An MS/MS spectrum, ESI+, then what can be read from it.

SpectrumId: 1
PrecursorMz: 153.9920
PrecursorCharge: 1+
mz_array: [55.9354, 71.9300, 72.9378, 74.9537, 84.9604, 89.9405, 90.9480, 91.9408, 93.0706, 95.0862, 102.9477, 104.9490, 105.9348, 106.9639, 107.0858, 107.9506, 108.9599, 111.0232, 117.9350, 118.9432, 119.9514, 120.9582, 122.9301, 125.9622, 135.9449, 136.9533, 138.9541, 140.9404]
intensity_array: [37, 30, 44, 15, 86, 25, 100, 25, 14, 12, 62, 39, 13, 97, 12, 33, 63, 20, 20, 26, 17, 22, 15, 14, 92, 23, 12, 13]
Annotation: Likely inorganic or metal-containing ion. Estimated probability 0.80. RT = 0.1 min Energy setting: 30.

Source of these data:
Organism or sample type: Homo sapiens
Instrument: Agilent 6545 QTOF
Preparation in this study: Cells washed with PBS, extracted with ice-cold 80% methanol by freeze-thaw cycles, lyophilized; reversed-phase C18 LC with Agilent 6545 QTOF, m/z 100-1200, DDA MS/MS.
Extract: 80% methanol
Strain: MDA-MB-231
Material: breast cancer cells
Genotype: control (empty vector)
Sample: chromatography: Reversed phase; Agilent InfityLab Poroshell 120 SB-C18 (100 x 2.1mm, 2.7um)
Dataset: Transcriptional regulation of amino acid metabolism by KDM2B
